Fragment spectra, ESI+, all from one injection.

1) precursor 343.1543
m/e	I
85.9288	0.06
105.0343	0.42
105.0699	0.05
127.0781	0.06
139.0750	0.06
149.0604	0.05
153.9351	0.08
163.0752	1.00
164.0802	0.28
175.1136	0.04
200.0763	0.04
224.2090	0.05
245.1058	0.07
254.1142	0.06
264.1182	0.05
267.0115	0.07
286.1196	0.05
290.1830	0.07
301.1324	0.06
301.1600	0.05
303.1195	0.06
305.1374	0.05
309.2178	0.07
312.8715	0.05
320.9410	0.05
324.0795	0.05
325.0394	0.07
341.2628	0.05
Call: Tentatively Di(propylene glycol) dibenzoate, CC(COCC(C)OC(=O)c1ccccc1)OC(=O)c1ccccc1 (C20H22O5, [M+H]+). Likely class: Benzene and substituted derivatives. Confidence 0.54. Elutes at 4.3 min.
Peak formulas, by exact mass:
- 105.0343 C7H5O+
- 105.0699 C8H9+
- 139.0750 C8H11O2+
- 149.0604 C9H9O2+
- 163.0752 C10H11O2+
- 305.1374 C17H21O5+ loss of C3H2
Candidates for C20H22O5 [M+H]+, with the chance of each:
- Di(propylene glycol) dibenzoate, CC(COCC(C)OC(=O)c1ccccc1)OC(=O)c1ccccc1, p=0.54
- 2-(2-benzoyloxypropoxy)propyl benzoate, CC(COC(=O)c1ccccc1)OCC(C)OC(=O)c1ccccc1, p=0.07
- 3-(3-benzoyloxypropoxy)propyl benzoate, O=C(OCCCOCCCOC(=O)c1ccccc1)c1ccccc1, p=0.06
- something else, p=0.33

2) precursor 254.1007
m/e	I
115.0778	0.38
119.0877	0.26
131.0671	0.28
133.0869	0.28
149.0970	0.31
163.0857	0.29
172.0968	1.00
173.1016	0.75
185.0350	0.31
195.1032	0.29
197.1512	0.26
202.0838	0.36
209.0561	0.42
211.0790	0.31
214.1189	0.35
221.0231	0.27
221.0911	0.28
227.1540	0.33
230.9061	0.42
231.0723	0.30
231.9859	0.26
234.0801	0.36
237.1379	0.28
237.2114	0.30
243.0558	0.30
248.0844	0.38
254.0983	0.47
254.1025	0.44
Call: Best ion formula, uncertain: C10H17NNaO5+. This scan alone may not settle the call. Much of the strong signal is not assigned to this ion. Elutes at 4.3 min.

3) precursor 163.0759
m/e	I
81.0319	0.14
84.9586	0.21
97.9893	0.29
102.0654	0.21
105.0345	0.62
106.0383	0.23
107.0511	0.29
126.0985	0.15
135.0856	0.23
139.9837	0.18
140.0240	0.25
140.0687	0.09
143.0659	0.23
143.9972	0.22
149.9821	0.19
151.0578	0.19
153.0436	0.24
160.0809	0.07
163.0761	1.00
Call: Best ion formula, uncertain: C10H11O2+. Possibly formed in the source. Much of the strong signal is not assigned to this ion. Elutes at 4.3 min.

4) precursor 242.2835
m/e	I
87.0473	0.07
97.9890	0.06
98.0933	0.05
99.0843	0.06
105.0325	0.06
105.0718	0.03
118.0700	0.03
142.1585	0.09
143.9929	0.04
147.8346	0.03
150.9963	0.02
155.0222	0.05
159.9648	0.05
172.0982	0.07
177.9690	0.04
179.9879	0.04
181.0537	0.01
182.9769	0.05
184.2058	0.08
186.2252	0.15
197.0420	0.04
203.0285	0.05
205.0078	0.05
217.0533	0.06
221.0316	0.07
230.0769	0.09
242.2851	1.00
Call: Best ion formula, uncertain: C16H36N+. This scan alone may not settle the call. Elutes at 4.4 min.

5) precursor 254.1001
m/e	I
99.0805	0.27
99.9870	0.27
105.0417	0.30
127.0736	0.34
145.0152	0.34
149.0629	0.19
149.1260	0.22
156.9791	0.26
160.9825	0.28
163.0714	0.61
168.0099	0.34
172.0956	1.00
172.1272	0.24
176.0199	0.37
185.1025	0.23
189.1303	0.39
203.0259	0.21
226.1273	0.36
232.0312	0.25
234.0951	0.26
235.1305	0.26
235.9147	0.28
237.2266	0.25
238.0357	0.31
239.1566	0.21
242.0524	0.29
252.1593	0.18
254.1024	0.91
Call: Best ion formula, uncertain: C10H17NNaO5+. This scan alone may not settle the call. Much of the strong signal is not assigned to this ion. Elutes at 4.2 min.

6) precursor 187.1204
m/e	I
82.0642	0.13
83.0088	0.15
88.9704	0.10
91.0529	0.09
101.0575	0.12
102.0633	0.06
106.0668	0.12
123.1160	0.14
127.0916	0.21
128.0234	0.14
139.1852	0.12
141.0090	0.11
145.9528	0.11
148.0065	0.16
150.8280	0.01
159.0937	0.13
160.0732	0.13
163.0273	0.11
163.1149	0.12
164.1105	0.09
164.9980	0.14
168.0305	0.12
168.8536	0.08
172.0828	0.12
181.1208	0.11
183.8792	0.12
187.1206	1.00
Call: Best ion formula, uncertain: C10H16N2Na+. Another ion of the same compound would help confirm this. Much of the strong signal is not assigned to this ion. Elutes at 4.3 min.

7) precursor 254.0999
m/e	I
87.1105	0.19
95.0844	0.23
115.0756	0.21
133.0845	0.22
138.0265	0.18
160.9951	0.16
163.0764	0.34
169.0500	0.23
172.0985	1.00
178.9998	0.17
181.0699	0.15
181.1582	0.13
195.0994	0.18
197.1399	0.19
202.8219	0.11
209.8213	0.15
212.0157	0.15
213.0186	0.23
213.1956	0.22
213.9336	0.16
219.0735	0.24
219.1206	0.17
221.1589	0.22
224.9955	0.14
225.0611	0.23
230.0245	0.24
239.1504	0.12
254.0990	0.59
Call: Best ion formula, uncertain: C10H17NNaO5+. This scan alone may not settle the call. Elutes at 4.3 min.

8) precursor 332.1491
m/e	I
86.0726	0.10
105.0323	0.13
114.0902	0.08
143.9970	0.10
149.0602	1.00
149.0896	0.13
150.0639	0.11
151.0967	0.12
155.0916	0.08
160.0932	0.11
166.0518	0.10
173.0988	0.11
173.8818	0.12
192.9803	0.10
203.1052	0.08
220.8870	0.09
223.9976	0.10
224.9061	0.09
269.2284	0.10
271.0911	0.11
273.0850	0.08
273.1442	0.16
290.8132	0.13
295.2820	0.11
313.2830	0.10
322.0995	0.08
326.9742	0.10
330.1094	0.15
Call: Best ion formula, uncertain: C18H22NO5+. This scan alone may not settle the call. Elutes at 4.4 min.

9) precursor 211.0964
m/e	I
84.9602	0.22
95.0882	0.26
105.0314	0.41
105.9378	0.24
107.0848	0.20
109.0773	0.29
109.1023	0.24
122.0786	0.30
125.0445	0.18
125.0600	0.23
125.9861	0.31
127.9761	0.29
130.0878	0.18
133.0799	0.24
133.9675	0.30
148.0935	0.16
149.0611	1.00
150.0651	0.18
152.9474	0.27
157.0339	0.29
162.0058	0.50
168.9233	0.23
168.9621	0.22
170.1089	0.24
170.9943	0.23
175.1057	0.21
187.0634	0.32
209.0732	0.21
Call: Best ion formula, uncertain: C11H15O4+. This scan alone may not settle the call. Much of the strong signal is not assigned to this ion. Elutes at 4.3 min.

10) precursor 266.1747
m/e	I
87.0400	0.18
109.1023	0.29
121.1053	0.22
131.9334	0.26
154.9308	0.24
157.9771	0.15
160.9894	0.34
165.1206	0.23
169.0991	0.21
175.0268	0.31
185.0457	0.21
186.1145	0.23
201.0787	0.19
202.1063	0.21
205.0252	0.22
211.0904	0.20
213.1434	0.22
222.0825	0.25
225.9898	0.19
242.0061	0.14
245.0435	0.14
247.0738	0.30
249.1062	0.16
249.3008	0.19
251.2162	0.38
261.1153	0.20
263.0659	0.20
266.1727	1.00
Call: Best ion formula, uncertain: C13H25NNaO3+. Another ion of the same compound would help confirm this. Much of the strong signal is not assigned to this ion. Elutes at 4.2 min.

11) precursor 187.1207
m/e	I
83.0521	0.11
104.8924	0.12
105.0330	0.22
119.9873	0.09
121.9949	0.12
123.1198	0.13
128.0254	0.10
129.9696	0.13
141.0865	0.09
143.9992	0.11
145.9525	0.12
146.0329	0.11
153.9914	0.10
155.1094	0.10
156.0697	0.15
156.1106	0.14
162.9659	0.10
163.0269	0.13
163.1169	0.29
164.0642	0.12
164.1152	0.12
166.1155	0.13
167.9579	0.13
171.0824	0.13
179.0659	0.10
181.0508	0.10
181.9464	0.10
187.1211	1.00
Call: Best ion formula, uncertain: C10H16N2Na+. Another ion of the same compound would help confirm this. Much of the strong signal is not assigned to this ion. Elutes at 4.4 min.

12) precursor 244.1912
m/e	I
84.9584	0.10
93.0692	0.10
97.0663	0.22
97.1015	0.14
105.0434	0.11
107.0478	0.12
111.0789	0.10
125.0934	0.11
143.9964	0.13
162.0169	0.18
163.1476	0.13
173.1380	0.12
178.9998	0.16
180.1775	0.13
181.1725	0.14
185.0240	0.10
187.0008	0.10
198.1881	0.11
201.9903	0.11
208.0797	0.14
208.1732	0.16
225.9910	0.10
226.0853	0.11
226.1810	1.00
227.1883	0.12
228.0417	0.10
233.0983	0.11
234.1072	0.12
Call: Ion formula C13H26NO3+; adduct and structure open. Elutes at 4.2 min.

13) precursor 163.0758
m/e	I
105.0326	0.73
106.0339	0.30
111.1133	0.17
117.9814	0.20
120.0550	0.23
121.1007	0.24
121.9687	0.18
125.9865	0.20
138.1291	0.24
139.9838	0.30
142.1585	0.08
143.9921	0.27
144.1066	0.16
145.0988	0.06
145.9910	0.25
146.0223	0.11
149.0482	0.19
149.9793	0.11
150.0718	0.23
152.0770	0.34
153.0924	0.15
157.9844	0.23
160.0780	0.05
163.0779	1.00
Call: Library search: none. No confident formula. Elutes at 4.4 min.

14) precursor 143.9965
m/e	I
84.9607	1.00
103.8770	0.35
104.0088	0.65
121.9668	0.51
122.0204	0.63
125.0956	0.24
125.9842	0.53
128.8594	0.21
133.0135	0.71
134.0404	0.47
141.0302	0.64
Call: Reads as inorganic or metal-containing ion. This scan alone may not settle the call. Confidence 0.65. Elutes at 4.2 min.

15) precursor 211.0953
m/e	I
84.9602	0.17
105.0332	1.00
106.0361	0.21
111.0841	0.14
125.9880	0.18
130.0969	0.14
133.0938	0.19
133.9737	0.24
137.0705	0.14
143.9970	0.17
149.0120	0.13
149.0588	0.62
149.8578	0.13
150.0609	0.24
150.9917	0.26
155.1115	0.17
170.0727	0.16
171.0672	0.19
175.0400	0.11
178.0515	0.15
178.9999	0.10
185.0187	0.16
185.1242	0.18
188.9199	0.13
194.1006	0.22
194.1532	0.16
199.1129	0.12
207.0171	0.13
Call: Best ion formula, uncertain: C11H15O4+. This scan alone may not settle the call. Much of the strong signal is not assigned to this ion. Elutes at 4.1 min.

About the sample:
Source: Homo sapiens
Acquired on: maXis (Bruker Daltonics maXis series)
Preparation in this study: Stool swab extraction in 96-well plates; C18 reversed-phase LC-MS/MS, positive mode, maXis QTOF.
Study design: Human stool samples were profiled to compare high and low biomass swab and extraction approaches by LC-MS/MS. Runs include a dilution series of a stool sample and plate-based swab extractions.
Sample metadata: material: human stool
Study: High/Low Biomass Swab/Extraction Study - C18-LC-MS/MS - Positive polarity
